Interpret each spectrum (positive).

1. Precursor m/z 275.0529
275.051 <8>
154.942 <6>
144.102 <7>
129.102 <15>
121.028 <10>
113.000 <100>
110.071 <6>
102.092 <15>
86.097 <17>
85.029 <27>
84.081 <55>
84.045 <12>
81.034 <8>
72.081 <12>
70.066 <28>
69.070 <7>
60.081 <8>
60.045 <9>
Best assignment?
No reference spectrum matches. No confident formula. Losses from the precursor: C6H10O5 to 113.000. Low-mass fragments fit 110.071 C5H8N3+, 85.029 C4H5O2+, 84.081 C5H10N+, 84.045 C4H6NO+, 81.034 C5H5O+, 72.081 C4H10N+, 70.066 C4H8N+, 69.070 C5H9+, 60.081 C3H10N+, 60.045 C2H6NO+. Observed at 34 s.

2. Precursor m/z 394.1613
150.027 <32>
149.023 <62> C8H5O3+
136.076 <33> C8H10NO+
129.102 <22> C6H13N2O+
120.081 <43> C8H10N+
116.071 <59> C5H10NO2+
110.072 <9> C5H8N3+
102.055 <8> C4H8NO2+
88.040 <8> C3H6NO2+
87.056 <11> C3H7N2O+
86.097 <13> C5H12N+
84.081 <62> C5H10N+
84.045 <23> C4H6NO+
76.022 <10>
72.081 <13> C4H10N+
71.086 <13> C5H11+
70.066 <100> C4H8N+
69.034 <13> C4H5O+
Annotation?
Tentatively Tyr-Asp-Pro, NC(Cc1ccc(O)cc1)C(=O)NC(CC(=O)O)C(=O)N1CCCC1C(=O)O or a related isomer (C18H23N3O7, [M+H]+). Likely class: Carboxylic acids and derivatives. Estimated probability 0.69. Observed at 64 s.
Chance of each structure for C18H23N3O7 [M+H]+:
- Tyr-Asp-Pro, NC(Cc1ccc(O)cc1)C(=O)NC(CC(=O)O)C(=O)N1CCCC1C(=O)O: 0.69
- Asp-Tyr-Pro, NC(CC(=O)O)C(=O)NC(Cc1ccc(O)cc1)C(=O)N1CCCC1C(=O)O: 0.05
- something else: 0.26

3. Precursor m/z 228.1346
173.128 <21> C8H17N2O2+ loss of C2HNO
172.952 <22>
156.077 <48> C6H10N3O2+ loss of C4H8O
154.941 <36>
136.931 <30>
114.066 <28> C4H8N3O+ loss of C6H10O2
110.071 <44> C5H8N3+ loss of C5H10O3
109.101 <11> C8H13+ loss of C2H5N3O3
95.086 <15> C7H11+ loss of C3H7N3O3
86.097 <46> C5H12N+ loss of C5H6N2O3
84.081 <34> C5H10N+ loss of C5H8N2O3
81.070 <13> C6H9+ loss of C4H9N3O3
72.081 <20> C4H10N+ loss of C6H8N2O3
70.066 <100> C4H8N+ loss of C6H10N2O3
69.070 <19> C5H9+ loss of C5H9N3O3
67.055 <16> C5H7+ loss of C5H11N3O3
60.045 <31> C2H6NO+ loss of C8H12N2O2
55.055 <13> C4H7+ loss of C6H11N3O3
Annotation?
Best ion formula, uncertain: C10H18N3O3+. Another ion of the same compound would help confirm this. Estimated probability 0.89. Observed at 66 s.

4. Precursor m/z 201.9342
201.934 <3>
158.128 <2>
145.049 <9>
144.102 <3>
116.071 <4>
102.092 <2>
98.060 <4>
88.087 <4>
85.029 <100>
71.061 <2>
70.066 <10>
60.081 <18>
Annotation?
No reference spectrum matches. No confident formula. Observed at 19 s.

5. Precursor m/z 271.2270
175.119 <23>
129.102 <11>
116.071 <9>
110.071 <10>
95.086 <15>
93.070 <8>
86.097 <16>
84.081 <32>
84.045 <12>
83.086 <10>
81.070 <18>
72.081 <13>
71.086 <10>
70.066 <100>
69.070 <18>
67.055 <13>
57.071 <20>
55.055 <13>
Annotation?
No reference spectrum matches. No confident formula. Low-mass fragments fit 95.086 C7H11+, 83.086 C6H11+, 81.070 C6H9+, 71.086 C5H11+, 70.066 C4H8N+, 69.070 C5H9+, 67.055 C5H7+, 57.071 C4H9+, 55.055 C4H7+. Observed at 81 s.

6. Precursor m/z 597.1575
463.106 <2>
462.102 <15>
461.056 <4>
348.069 <3>
330.059 <8>
268.103 <23>
250.093 <4>
234.998 <2>
184.073 <3>
137.066 <5>
136.062 <100>
98.032 <2>
97.029 <43> C5H5O2+
84.081 <2>
70.066 <3>
69.034 <3>
Identity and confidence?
Tentatively Nc1ncnc2c1ncn2C1OC(COP(=O)(O)OC2C(CO)OC(n3cnc4c(N)ncnc43)C2O)C(O)C1O or a related isomer (C20H25N10O10P, [M+H]+). Likely class: Purine nucleotides. Estimated probability 0.52. Observed at 30 s.
Chance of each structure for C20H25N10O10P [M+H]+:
- Nc1ncnc2c1ncn2C1OC(COP(=O)(O)OC2C(CO)OC(n3cnc4c(N)ncnc43)C2O)C(O)C1O: 0.32
- Nc1ncnc2c1ncn2C1OC(COP(=O)(O)OC2C(O)C(CO)OC2n2cnc3c(N)ncnc32)C(O)C1O: 0.10
- Nc1ncnc2c1ncn2C1OC(COP(=O)(O)OCC2OC(n3cnc4c(N)ncnc43)C(O)C2O)C(O)C1O: 0.04
- COC1OC(n2cnc3c(N)ncnc32)C(O)C1OP(=O)(O)OCC1OC(n2cnc3c(N)ncnc32)C(O)C1O: 0.04
- something else: 0.50

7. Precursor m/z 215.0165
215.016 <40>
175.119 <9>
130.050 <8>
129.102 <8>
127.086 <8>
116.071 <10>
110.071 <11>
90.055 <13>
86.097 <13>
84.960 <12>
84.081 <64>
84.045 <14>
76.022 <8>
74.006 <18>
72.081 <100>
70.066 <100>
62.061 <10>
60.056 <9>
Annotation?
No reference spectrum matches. No confident formula. Observed at 24 s.

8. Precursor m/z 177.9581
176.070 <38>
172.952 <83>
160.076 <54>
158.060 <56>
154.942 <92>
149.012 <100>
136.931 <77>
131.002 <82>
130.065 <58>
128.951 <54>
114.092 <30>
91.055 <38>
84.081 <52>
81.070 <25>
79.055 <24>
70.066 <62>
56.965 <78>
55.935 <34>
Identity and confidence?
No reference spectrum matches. No confident formula. Observed at 45 s.

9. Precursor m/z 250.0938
250.093 <20> C9H16NO7+ (precursor)
248.149 <10>
222.044 <3>
137.066 <4>
137.046 <5>
136.062 <100> C4H10NO4+ loss of C5H6O3
126.022 <4>
118.086 <21> C5H12NO2+ loss of C4H4O5
103.039 <3>
86.097 <2>
85.029 <23> C4H5O2+ loss of C5H11NO5
84.081 <7> C5H10N+ loss of C4H6O7
84.045 <2>
72.081 <4>
70.066 <6> C4H8N+ loss of C5H8O7
60.081 <3>
56.966 <3>
What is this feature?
Best ion formula, uncertain: C9H16NO7+. Possibly formed in the source. Estimated probability 0.83. Observed at 34 s.

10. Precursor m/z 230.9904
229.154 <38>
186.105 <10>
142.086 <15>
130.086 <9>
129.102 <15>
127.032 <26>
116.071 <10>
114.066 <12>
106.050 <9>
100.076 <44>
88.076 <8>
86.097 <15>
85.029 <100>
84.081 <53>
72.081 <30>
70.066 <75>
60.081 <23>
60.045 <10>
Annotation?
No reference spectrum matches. No confident formula. Observed at 23 s.

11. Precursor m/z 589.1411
438.091 <3>
309.037 <3>
244.092 <4>
227.066 <5>
153.061 <3>
153.041 <6> C5H5N4O2+
152.057 <100>
136.062 <5> C5H6N5+
135.030 <6>
129.102 <12> C6H13N2O+
112.051 <49> C4H6N3O+
110.035 <3>
97.029 <46> C5H5O2+
86.097 <3>
84.081 <16> C5H10N+
84.045 <4> C4H6NO+
70.066 <12> C4H8N+
69.034 <3>
Identity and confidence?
Tentatively Nc1ccn(C2OC(COP(=O)(O)OC3C(CO)OC(n4cnc5c(=O)[nH]c(N)nc54)C3O)C(O)C2O)c(=O)n1 or a related isomer (C19H25N8O12P, [M+H]+). Estimated probability 0.52. Observed at 32 s.
Chance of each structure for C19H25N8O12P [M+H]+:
- Nc1ccn(C2OC(COP(=O)(O)OC3C(CO)OC(n4cnc5c(=O)[nH]c(N)nc54)C3O)C(O)C2O)c(=O)n1: 0.16
- Nc1ccn(C2OC(CO)C(OP(=O)(O)OCC3OC(n4cnc5c(=O)[nH]c(N)nc54)C(O)C3O)C2O)c(=O)n1: 0.06
- N=c1ccn(C2OC(CO)C(O)C2OP(=O)(O)OCC2OC(n3cnc4c(O)nc(=N)[nH]c43)C(O)C2O)c(O)n1: 0.03
- something else: 0.75

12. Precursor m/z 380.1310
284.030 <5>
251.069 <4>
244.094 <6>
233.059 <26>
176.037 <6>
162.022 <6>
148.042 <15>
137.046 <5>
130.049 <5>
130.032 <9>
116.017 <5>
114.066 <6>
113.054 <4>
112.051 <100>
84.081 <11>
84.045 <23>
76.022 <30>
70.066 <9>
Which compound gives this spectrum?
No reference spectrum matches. Tentative formulas, best first: C14H26N3O5S2+ (97% of fragment height). Low-mass fragments fit 130.049 C5H8NO3+, 114.066 C4H8N3O+, 112.051 C4H6N3O+, 84.081 C5H10N+, 84.045 C4H6NO+, 70.066 C4H8N+. Observed at 23 s.

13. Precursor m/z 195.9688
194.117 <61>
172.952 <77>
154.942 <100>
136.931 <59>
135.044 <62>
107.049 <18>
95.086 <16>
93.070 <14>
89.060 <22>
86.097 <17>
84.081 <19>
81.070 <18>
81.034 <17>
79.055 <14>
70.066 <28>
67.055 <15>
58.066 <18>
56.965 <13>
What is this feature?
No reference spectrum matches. No confident formula. Observed at 51 s.

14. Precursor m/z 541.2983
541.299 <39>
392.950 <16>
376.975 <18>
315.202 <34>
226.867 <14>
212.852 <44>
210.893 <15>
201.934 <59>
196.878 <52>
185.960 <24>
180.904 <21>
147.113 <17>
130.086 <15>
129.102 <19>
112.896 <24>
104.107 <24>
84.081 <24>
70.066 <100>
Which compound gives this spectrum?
Best ion formula, uncertain: C24H41N6O8+. Some main peaks are unassigned, so the spectrum may be mixed. Observed at 19 s.

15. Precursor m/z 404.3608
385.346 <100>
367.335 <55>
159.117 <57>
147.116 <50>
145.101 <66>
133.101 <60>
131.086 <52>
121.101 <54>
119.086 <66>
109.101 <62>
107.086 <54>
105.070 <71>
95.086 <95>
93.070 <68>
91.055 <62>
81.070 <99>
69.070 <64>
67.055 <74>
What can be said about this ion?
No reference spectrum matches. No confident formula. Low-mass fragments fit 159.117 C12H15+, 147.116 C11H15+, 145.101 C11H13+, 133.101 C10H13+, 131.086 C10H11+, 121.101 C9H13+, 119.086 C9H11+, 109.101 C8H13+, 107.086 C8H11+, 105.070 C8H9+, 95.086 C7H11+, 93.070 C7H9+, 91.055 C7H7+, 81.070 C6H9+, 69.070 C5H9+, 67.055 C5H7+. Observed at 11 s.

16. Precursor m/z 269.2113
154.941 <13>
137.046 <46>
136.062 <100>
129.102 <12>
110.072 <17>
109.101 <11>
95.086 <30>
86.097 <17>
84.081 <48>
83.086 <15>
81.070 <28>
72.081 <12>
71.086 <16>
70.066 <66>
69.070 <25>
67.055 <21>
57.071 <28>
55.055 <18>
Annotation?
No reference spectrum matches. No confident formula. Low-mass fragments fit 109.101 C8H13+, 95.086 C7H11+, 83.086 C6H11+, 81.070 C6H9+, 71.086 C5H11+, 69.070 C5H9+, 67.055 C5H7+, 57.071 C4H9+, 55.055 C4H7+. Observed at 54 s.

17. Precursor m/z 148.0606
146.117 <14>
133.032 <9>
130.086 <6>
130.050 <16> C5H8NO3+ loss of H2O
107.049 <11>
104.053 <13>
103.054 <29>
102.055 <25> C4H8NO2+ loss of CH2O2
93.070 <8>
87.044 <33> C4H7O2+ loss of CH3NO2
85.048 <5>
84.081 <33>
84.045 <100> C4H6NO+ loss of CH2O2 + H2O
79.055 <11>
72.081 <11>
61.011 <9>
60.081 <13> C3H10N+ loss of C2O4
56.050 <22> C3H6N+ loss of C2H4O4
Identity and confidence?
Tentatively glutamic acid, NC(CCC(=O)O)C(=O)O (C5H9NO4, [M+H]+). Likely class: Carboxylic acids and derivatives. Estimated probability 0.65. Observed at 40 s.
Chance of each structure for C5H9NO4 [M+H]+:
- glutamic acid, NC(CCC(=O)O)C(=O)O: 0.65
- something else: 0.35

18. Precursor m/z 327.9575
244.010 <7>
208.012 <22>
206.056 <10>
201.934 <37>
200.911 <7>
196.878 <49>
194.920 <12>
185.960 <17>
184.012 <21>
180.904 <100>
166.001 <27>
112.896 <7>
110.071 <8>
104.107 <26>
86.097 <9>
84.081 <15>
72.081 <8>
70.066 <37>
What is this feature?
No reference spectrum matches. No confident formula. Low-mass fragments fit 110.071 C5H8N3+, 104.107 C5H14NO+, 86.097 C5H12N+, 84.081 C5H10N+, 72.081 C4H10N+, 70.066 C4H8N+. Observed at 20 s.

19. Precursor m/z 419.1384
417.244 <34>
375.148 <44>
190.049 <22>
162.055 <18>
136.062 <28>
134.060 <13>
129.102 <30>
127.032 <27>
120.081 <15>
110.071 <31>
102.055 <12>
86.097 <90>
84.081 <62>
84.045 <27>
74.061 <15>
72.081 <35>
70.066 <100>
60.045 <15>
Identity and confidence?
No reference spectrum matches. Tentative formulas, best first: C19H23N4O5S+ (95% of fragment height). Losses from the precursor: CO2 to 375.148. Low-mass fragments fit 120.081 C8H10N+, 110.071 C5H8N3+, 102.055 C4H8NO2+, 86.097 C5H12N+, 84.081 C5H10N+, 84.045 C4H6NO+, 74.061 C3H8NO+, 72.081 C4H10N+, 70.066 C4H8N+, 60.045 C2H6NO+. Observed at 42 s.

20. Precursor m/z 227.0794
227.079 <27> C11H12N2NaO2+ (precursor)
173.128 <17>
156.077 <35>
154.941 <33>
136.931 <24>
114.066 <40>
110.071 <38>
109.101 <18>
95.086 <29> C7H11+ loss of C4HN2NaO2
86.097 <48>
84.081 <33> C5H10N+ loss of C6H2NNaO2
81.070 <26> C6H9+ loss of C5H3N2NaO2
72.081 <22>
70.066 <100> C4H8N+ loss of C7H4NNaO2
69.070 <22> C5H9+ loss of C6H3N2NaO2
67.055 <25> C5H7+ loss of C6H5N2NaO2
60.045 <30> C2H6NO+ loss of C9H6NNaO
55.055 <16> C4H7+ loss of C7H5N2NaO2
What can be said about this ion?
[M+Na]+ of C11H12N2O2, probably Tryptophan, NC(Cc1c[nH]c2ccccc12)C(=O)O. Likely class: Indoles and derivatives. Another ion of the same compound would help confirm this. Estimated probability 0.77. Observed at 71 s.

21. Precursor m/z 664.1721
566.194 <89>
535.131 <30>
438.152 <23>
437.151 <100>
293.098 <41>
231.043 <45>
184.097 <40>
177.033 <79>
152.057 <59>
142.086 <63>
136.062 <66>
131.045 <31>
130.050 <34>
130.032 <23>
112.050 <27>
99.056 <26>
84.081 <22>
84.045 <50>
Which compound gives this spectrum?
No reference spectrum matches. No confident formula. Losses from the precursor: H3PO4 to 566.194, C5H7NO3 to 535.131. Low-mass fragments fit 130.050 C5H8NO3+, 112.050 C4H6N3O+, 99.056 C4H7N2O+, 84.081 C5H10N+, 84.045 C4H6NO+. Observed at 42 s.

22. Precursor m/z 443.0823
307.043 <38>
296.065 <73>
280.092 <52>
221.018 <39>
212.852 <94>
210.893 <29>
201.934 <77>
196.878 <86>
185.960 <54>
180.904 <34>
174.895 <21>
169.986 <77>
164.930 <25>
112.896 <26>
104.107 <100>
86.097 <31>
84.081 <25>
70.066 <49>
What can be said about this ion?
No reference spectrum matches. No confident formula. Low-mass fragments fit 104.107 C5H14NO+, 86.097 C5H12N+, 84.081 C5H10N+, 70.066 C4H8N+. Observed at 19 s.

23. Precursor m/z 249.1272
201.124 <23> C9H17N2O3+ loss of CH4S
121.101 <27> C9H13+ loss of CH8N2O3S
118.086 <23> C5H12NO2+ loss of C5H9NOS
104.053 <100> C4H10NS+ loss of C6H11NO3
95.086 <44> C7H11+ loss of C3H10N2O3S
93.070 <33> C7H9+ loss of C3H12N2O3S
86.097 <40> C5H12N+ loss of C5H9NO3S
85.029 <43> C4H5O2+ loss of C6H16N2OS
84.081 <48> C5H10N+ loss of C5H11NO3S
81.070 <43> C6H9+ loss of C4H12N2O3S
79.055 <23> C6H7+ loss of C4H14N2O3S
72.081 <39> C4H10N+ loss of C6H11NO3S
70.066 <71> C4H8N+ loss of C6H13NO3S
69.070 <23> C5H9+ loss of C5H12N2O3S
67.055 <41> C5H7+ loss of C5H14N2O3S
61.011 <27> C2H5S+ loss of C8H16N2O3
56.050 <70> C3H6N+ loss of C7H15NO3S
55.055 <24> C4H7+ loss of C6H14N2O3S
Which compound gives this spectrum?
Tentatively met-val, CSCCC(N)C(=O)NC(C(=O)O)C(C)C or a related isomer (C10H20N2O3S, [M+H]+). Likely class: Carboxylic acids and derivatives. Estimated probability 0.57. Observed at 63 s.
Chance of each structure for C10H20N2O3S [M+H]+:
- met-val, CSCCC(N)C(=O)NC(C(=O)O)C(C)C: 0.30
- something else: 0.70

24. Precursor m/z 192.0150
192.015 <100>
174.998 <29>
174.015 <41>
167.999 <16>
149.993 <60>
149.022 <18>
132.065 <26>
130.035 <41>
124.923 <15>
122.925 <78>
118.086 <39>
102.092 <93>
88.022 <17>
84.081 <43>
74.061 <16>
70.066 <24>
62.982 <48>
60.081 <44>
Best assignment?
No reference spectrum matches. No confident formula. Observed at 18 s.

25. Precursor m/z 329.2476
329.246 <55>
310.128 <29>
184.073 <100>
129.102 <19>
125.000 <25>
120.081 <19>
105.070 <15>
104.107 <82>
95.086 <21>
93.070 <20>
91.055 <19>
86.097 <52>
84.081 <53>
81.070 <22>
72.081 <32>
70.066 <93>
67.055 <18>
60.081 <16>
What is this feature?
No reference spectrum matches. No confident formula. Low-mass fragments fit 120.081 C8H10N+, 105.070 C8H9+, 104.107 C5H14NO+, 95.086 C7H11+, 93.070 C7H9+, 91.055 C7H7+, 86.097 C5H12N+, 84.081 C5H10N+, 81.070 C6H9+, 72.081 C4H10N+, 70.066 C4H8N+, 67.055 C5H7+, 60.081 C3H10N+. Observed at 40 s.

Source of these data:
Organism or sample type: Mus musculus
MS platform: Q Exactive Plus
Preparation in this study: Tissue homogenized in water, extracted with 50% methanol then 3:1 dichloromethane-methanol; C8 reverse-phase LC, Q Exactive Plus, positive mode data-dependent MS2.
Treatment: carnitine
Intestine segment position: C
Time: 10 days of treatment
Health: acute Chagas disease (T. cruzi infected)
Material: large intestine tissue
Study: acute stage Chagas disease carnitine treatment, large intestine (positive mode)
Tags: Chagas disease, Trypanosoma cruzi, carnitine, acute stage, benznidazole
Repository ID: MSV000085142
